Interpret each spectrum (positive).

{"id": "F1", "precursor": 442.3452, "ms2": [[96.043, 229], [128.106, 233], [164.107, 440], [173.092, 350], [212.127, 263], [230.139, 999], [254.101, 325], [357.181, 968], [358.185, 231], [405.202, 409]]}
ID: No confident match or formula. Eluted at 255 s.

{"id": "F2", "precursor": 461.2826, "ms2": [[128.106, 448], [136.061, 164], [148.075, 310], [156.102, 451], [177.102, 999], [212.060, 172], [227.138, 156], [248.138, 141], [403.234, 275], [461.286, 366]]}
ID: Candidate ion formulas, none certain: C22H41N2O8+, score 0.10. Eluted at 249 s.

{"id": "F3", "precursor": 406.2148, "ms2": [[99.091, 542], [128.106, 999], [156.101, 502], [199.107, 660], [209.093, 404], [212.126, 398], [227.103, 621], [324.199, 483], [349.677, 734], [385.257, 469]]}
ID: Fragments with one fitting formula: 99.091 C5H11N2+. Eluted at 218 s.

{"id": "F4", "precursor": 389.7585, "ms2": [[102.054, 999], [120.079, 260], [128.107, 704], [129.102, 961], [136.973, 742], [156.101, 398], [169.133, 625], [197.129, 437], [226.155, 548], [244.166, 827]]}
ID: Fragments with one fitting formula: 102.054 C4H8NO2+. Eluted at 224 s.

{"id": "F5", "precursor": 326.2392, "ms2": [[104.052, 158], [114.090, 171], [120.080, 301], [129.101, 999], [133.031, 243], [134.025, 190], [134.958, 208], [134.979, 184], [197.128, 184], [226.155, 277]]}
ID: Not annotated. Eluted at 254 s.

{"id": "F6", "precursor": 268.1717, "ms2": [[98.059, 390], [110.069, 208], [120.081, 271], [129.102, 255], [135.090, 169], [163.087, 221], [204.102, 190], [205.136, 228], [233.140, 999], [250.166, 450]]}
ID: Not annotated. Eluted at 229 s.

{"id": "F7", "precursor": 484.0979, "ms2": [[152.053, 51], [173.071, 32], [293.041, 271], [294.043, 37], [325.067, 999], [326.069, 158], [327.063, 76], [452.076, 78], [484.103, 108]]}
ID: Candidate ion formulas, none certain: C20H23NO11P+, score 0.09. Eluted at 268 s.

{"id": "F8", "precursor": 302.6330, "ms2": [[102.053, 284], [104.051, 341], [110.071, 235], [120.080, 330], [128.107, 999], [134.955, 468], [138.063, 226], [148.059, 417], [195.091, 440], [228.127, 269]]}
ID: Fragments with one fitting formula: 102.053 C4H8NO2+. Eluted at 206 s.

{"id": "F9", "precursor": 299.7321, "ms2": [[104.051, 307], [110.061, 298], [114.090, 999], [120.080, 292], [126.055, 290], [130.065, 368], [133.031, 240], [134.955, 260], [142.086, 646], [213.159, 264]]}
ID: Unknown. Eluted at 264 s.

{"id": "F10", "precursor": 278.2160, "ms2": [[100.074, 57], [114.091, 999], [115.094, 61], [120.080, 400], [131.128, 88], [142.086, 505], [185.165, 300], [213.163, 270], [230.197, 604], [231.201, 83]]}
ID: Fragments with one fitting formula: 131.128 C5H15N4+. Candidate ion formulas, none certain: C11H28N5O3+, score 0.08. Eluted at 251 s.

{"id": "F11", "precursor": 352.1458, "ms2": [[128.106, 479, "C7H14NO+"], [129.108, 428], [132.101, 512, "C6H14NO2+"], [133.104, 364], [147.091, 999, "C9H11N2+"], [159.092, 927, "C10H11N2+"], [173.071, 688, "C10H9N2O+"], [173.107, 853, "C11H13N2+"], [201.066, 293, "C11H9N2O2+"], [218.092, 334]]}
ID: Tentatively Cc1cc2nc(C(N)=O)c(=O)n(CC(O)C(O)C(O)CO)c2cc1C (C16H21N3O6, [M+H]+). Estimated probability 0.58. Eluted at 247 s.
Ranked candidates for C16H21N3O6 [M+H]+: Cc1cc2nc(C(N)=O)c(=O)n(CC(O)C(O)C(O)CO)c2cc1C, p=58%; Cc1ccc2nc(C(N)=O)c(=O)n(CC(O)C(O)C(O)CO)c2c1C, p=8%; other, p=34%

{"id": "F12", "precursor": 286.1614, "ms2": [[100.111, 278, "C6H14N+"], [114.090, 80, "C6H12NO+"], [121.075, 374, "C7H9N2+"], [149.071, 999, "C8H9N2O+"], [150.073, 62], [161.082, 35], [211.145, 52], [227.118, 336, "C14H15N2O+ loss of CH5N3"], [228.121, 36], [286.165, 66, "precursor"]]}
ID: Tentative composition C15H20N5O+. A better scan would help confirm this. Estimated probability 0.78. Eluted at 262 s.

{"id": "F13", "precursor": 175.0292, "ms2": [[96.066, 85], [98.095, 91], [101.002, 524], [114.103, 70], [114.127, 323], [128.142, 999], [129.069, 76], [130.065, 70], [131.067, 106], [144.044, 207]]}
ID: No confident match or formula. Eluted at 97 s.

{"id": "F14", "precursor": 270.1332, "ms2": [[107.059, 85, "C6H7N2+"], [135.091, 229, "C8H11N2+"], [163.087, 999, "C9H11N2O+"], [164.090, 102]]}
ID: Tentatively Endralazine, NNc1cc2c(nn1)CCN(C(=O)c1ccccc1)C2 or a related isomer (C14H15N5O, [M+H]+). A better scan would help confirm this. Estimated probability 0.52. Eluted at 124 s.

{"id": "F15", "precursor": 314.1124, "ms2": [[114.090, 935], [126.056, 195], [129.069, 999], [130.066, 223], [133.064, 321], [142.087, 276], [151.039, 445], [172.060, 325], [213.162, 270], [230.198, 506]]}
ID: Fragments with one fitting formula: 126.056 C6H8NO2+. Eluted at 255 s.

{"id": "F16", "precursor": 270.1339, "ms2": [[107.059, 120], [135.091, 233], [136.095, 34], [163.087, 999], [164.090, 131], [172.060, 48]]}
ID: No confident match or formula. Eluted at 99 s.

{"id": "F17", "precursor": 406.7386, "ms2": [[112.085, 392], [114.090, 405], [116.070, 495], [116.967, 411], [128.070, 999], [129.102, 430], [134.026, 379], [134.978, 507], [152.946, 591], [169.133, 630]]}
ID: Fragments with one fitting formula: 116.070 C5H10NO2+. Eluted at 265 s.

{"id": "F18", "precursor": 444.1215, "ms2": [[116.016, 977, "C4H6NOS+"], [144.012, 450, "C5H6NO2S+"], [146.027, 327, "C5H8NO2S+"], [162.021, 539, "C5H8NO3S+"], [183.147, 250, "C10H19N2O+"], [201.123, 352, "C9H17N2O3+"], [202.068, 689], [265.062, 544], [305.095, 999], [323.107, 759]]}
ID: Tentative composition C18H26N3O6S2+. Estimated probability 0.68. Eluted at 245 s.

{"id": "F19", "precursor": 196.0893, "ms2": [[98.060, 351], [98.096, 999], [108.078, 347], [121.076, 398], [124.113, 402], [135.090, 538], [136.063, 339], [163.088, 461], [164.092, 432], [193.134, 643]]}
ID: No annotation. Eluted at 234 s.

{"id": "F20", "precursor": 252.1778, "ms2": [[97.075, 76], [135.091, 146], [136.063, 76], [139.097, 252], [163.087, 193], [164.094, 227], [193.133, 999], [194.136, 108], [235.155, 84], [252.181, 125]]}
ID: Unassigned. Eluted at 105 s.

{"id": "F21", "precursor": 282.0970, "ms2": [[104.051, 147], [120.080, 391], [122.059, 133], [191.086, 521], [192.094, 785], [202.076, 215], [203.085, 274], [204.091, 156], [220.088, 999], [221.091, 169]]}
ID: Probably not a sample metabolite as such: calcium adduct ion, CaC12H20NO4+. Estimated probability 0.63. Eluted at 241 s.

{"id": "F22", "precursor": 264.1223, "ms2": [[95.022, 999], [100.110, 249, "C6H14N+"], [109.064, 490, "C7H9O+"], [114.090, 321, "C6H12NO+"], [120.081, 239, "C8H10N+"], [127.075, 389, "C7H11O2+"], [128.106, 427, "C7H14NO+"], [129.101, 883], [157.067, 427], [175.080, 285]]}
ID: Tentative composition C14H18NO4+. Estimated probability 0.57. Eluted at 249 s.

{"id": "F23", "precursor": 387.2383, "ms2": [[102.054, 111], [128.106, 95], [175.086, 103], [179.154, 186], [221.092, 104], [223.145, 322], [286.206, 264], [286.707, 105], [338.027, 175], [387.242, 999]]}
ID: Fragments with one fitting formula: 102.054 C4H8NO2+. Eluted at 234 s.

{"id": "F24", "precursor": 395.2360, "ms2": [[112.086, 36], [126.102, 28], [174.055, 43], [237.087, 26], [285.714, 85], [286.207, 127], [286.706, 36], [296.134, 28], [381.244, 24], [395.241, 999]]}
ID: Unassigned. Eluted at 268 s.

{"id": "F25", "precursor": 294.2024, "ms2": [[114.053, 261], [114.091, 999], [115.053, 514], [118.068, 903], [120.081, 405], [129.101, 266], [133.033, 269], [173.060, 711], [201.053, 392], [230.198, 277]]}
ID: Fragments with one fitting formula: 120.081 C8H10N+. Eluted at 266 s.

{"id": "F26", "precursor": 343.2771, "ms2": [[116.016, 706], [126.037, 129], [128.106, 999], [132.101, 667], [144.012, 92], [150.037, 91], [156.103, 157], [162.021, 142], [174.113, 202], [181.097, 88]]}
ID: Unassigned. Eluted at 253 s.

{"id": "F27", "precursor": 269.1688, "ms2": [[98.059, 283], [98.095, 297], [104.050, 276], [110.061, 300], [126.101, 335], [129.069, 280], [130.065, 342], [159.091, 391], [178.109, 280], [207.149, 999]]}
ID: Fragments with one fitting formula: 98.095 C6H12N+. Eluted at 263 s.

{"id": "F28", "precursor": 417.1825, "ms2": [[140.105, 405, "C8H14NO+"], [149.022, 329, "C8H5O3+"], [165.091, 370, "C10H13O2+"], [182.117, 503, "C10H16NO2+"], [206.117, 976, "C12H16NO2+"], [207.102, 999, "C12H15O3+"], [224.129, 926], [242.137, 610, "C12H20NO4+"], [282.133, 370, "C14H20NO5+"], [417.186, 942, "precursor"]]}
ID: Tentative composition C18H29N2O9+. Estimated probability 0.78. Eluted at 218 s.

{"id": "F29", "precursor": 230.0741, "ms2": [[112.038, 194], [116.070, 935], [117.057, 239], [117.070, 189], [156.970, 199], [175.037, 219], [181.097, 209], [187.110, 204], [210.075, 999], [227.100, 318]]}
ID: Fragments with one fitting formula: 116.070 C5H10NO2+. Eluted at 99 s.

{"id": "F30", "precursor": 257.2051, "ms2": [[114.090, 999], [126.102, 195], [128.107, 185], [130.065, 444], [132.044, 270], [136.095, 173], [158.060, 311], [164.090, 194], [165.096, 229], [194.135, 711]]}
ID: Unknown. Eluted at 232 s.

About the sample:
Species: Photorhabdus or Xenorhabdus
Mass spectrometer: impact
Preparation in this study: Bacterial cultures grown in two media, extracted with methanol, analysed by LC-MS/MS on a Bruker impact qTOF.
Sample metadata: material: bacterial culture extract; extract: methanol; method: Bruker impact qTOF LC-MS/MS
Data set: PhotoXeno Thai screen
MassIVE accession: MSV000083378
